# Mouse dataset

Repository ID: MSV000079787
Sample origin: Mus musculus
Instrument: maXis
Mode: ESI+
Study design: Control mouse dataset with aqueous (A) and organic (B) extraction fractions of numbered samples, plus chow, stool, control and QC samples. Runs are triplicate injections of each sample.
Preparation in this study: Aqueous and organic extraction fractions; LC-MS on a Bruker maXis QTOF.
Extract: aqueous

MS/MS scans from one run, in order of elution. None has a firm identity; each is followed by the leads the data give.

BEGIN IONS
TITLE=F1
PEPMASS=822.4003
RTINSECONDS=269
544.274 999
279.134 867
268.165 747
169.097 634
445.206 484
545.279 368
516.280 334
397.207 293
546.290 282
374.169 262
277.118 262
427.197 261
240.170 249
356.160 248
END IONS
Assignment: Ion C41H56N7O11+, likely [M+H]+ of C41H55N7O11; structure open. Likely class: Carboxylic acids and derivatives.
Fragment ions: m/z 169.097 C8H13N2O2+; m/z 240.170 C12H22N3O2+; m/z 268.165 C13H22N3O3+

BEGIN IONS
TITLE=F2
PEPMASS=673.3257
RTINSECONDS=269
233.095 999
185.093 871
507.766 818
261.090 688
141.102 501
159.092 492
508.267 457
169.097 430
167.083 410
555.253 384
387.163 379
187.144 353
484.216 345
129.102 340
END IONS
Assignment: Unknown.

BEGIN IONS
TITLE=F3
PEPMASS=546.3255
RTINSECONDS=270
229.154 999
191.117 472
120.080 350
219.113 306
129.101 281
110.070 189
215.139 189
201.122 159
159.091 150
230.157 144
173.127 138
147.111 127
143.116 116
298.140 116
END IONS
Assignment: Ion C28H44N5O6+, likely [M+H]+ of C28H43N5O6; structure open. Likely class: Polypeptides.
Fragment ions: m/z 110.070 C5H8N3+; m/z 159.091 C10H11N2+; m/z 173.127 C8H17N2O2+; m/z 191.117 C11H15N2O+; m/z 201.122 C9H17N2O3+; m/z 215.139 C10H19N2O3+; m/z 219.113 C12H15N2O2+; m/z 229.154 C11H21N2O3+

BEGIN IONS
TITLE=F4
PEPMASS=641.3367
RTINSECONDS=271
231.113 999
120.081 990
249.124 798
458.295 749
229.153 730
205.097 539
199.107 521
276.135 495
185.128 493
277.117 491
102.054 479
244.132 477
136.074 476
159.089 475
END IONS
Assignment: By mass alone: 102.054 C4H8NO2+.

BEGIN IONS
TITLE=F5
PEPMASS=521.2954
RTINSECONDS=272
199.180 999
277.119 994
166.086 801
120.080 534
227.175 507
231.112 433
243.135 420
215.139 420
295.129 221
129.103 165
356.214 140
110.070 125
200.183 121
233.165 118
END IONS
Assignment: Unassigned.

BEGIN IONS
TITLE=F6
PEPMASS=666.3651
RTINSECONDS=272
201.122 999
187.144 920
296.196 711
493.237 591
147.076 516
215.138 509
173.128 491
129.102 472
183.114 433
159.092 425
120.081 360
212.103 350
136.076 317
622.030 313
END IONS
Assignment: No confident match or formula.

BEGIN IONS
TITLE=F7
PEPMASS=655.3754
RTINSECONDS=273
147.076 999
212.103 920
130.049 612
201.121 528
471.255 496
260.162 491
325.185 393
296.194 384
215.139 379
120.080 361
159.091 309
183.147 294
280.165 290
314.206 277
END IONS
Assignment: By mass alone: 159.091 C10H11N2+, 147.076 C5H11N2O3+, 130.049 C5H8NO3+. Often a marker: 159.091 (tryptophan immonium); isomers are possible.

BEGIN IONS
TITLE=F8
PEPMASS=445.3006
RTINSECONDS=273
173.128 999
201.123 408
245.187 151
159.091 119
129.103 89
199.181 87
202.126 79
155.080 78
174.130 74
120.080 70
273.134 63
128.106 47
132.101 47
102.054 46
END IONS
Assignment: Ion formula probably C21H41N4O6+.
Fragment ions: m/z 102.054 C4H8NO2+; m/z 128.106 C7H14NO+; m/z 132.101 C6H14NO2+; m/z 159.091 C10H11N2+; m/z 173.128 C8H17N2O2+; m/z 199.181 C11H23N2O+; m/z 201.123 C9H17N2O3+; m/z 245.187 C12H25N2O3+; m/z 273.134 C13H21O6+ (C8H20N4 lost)

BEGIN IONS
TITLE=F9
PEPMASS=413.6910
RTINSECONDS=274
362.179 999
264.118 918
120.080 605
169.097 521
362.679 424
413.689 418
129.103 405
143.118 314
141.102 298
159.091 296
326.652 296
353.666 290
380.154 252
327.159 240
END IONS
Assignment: By mass alone: 159.091 C10H11N2+, 141.102 C7H13N2O+. Often a marker: 159.091 (tryptophan immonium); isomers are possible.

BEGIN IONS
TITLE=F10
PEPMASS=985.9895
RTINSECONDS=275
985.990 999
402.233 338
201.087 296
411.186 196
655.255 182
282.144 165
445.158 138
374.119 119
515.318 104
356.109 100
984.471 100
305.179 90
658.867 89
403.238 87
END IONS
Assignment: Unknown.

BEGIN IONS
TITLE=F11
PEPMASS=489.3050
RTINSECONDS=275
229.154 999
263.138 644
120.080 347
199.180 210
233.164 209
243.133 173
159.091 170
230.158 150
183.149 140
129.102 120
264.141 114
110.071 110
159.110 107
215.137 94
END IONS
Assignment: Ion C26H41N4O5+, likely [M+H]+ of C26H40N4O5; structure open.
Fragment ions: m/z 110.071 C5H8N3+; m/z 159.091 C10H11N2+; m/z 183.149 C10H19N2O+; m/z 199.180 C11H23N2O+; m/z 229.154 C11H21N2O3+; m/z 233.164 C14H21N2O+; m/z 243.133 C11H19N2O4+; m/z 263.138 C14H19N2O3+

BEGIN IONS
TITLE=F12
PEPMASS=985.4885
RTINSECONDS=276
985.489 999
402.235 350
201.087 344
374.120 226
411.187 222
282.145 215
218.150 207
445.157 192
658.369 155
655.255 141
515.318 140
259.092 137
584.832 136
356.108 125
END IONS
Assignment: No annotation.

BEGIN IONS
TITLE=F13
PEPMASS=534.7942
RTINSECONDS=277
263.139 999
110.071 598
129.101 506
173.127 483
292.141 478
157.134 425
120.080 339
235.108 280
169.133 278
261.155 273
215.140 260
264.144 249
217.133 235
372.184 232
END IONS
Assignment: By mass alone: 157.134 C8H17N2O+, 110.071 C5H8N3+. Often a marker: 110.071 (histidine immonium); isomers are possible.

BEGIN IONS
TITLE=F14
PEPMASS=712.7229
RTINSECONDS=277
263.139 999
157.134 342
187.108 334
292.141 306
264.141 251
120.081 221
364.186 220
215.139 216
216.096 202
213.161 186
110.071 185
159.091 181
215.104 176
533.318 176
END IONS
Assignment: By mass alone: 159.091 C10H11N2+, 157.134 C8H17N2O+. Often a marker: 159.091 (tryptophan immonium); isomers are possible.

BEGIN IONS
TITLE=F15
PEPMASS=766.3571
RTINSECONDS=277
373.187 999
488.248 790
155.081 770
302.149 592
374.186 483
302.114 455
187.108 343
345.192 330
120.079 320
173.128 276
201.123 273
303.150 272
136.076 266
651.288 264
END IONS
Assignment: Unknown.

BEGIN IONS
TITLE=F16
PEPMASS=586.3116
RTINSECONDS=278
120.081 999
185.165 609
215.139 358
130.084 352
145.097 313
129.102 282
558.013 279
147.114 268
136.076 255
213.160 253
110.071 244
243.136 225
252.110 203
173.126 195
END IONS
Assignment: By mass alone: 145.097 C6H13N2O2+.

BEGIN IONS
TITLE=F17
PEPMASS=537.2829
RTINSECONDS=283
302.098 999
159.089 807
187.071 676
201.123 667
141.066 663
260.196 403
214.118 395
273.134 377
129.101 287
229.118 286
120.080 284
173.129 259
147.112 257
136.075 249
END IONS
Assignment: By mass alone: 147.112 C6H15N2O2+, 141.066 C6H9N2O2+.

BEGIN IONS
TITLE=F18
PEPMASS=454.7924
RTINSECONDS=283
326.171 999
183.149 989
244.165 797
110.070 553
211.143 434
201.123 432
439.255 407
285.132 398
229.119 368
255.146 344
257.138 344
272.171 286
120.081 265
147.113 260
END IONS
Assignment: By mass alone: 110.070 C5H8N3+. Often a marker: 110.070 (histidine immonium); isomers are possible.

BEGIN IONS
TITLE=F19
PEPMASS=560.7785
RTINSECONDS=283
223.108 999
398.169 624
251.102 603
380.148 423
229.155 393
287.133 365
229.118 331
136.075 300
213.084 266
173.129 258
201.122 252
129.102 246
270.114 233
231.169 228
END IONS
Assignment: Unknown.

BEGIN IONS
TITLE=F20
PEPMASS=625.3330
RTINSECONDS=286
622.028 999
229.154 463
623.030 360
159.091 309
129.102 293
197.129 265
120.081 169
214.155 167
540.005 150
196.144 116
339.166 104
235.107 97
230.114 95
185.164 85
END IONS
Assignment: By mass alone: 159.091 C10H11N2+. Often a marker: 159.091 (tryptophan immonium); isomers are possible.

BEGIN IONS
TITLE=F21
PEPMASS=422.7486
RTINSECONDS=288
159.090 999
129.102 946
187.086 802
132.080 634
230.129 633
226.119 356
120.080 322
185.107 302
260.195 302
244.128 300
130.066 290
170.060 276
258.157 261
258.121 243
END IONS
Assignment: By mass alone: 132.080 C9H10N+, 130.066 C9H8N+. Often a marker: 130.066 (indole methylene); isomers are possible.

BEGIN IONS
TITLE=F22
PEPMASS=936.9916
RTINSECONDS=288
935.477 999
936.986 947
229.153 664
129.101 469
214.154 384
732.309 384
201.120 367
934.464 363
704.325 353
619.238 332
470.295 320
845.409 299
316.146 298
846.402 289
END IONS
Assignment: Unassigned.

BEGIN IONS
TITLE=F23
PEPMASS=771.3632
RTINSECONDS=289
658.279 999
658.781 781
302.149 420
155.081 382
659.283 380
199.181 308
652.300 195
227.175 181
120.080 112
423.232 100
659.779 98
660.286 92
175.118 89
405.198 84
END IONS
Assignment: No annotation.

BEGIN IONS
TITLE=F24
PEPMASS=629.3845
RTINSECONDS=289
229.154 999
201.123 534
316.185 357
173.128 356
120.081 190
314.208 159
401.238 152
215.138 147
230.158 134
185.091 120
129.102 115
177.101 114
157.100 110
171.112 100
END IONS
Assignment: Ion C29H53N6O9+, likely [M+H]+ of C29H52N6O9; structure open.
Fragment ions: m/z 171.112 C8H15N2O2+; m/z 173.128 C8H17N2O2+; m/z 177.101 C10H13N2O+; m/z 201.123 C9H17N2O3+; m/z 215.138 C10H19N2O3+; m/z 229.154 C11H21N2O3+; m/z 316.185 C14H26N3O5+; m/z 401.238 C18H33N4O6+

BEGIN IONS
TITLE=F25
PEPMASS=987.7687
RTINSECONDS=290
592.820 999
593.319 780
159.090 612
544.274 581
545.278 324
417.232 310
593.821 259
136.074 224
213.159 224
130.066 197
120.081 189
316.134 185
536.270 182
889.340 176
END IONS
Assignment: By mass alone: 130.066 C9H8N+. Often a marker: 130.066 (indole methylene); isomers are possible.

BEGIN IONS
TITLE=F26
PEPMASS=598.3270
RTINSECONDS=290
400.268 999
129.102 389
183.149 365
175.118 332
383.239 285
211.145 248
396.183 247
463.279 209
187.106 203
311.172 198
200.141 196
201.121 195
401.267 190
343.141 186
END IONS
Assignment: Unknown.

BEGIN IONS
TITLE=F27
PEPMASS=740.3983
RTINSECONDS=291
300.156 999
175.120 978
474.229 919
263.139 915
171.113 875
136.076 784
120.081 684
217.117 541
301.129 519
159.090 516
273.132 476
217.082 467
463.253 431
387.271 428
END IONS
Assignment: By mass alone: 136.076 C8H10NO+. Often a marker: 136.076 (tyrosine immonium); isomers are possible.

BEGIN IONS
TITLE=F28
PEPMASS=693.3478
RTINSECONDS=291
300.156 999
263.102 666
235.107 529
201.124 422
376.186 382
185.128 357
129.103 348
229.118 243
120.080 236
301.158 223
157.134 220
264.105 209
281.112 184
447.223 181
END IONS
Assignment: By mass alone: 157.134 C8H17N2O+.

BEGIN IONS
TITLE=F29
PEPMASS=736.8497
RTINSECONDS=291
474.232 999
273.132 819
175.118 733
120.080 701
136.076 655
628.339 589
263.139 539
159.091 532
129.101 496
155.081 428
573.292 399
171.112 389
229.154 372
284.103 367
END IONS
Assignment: By mass alone: 159.091 C10H11N2+, 136.076 C8H10NO+. Often a marker: 159.091 (tryptophan immonium), 136.076 (tyrosine immonium); isomers are possible.
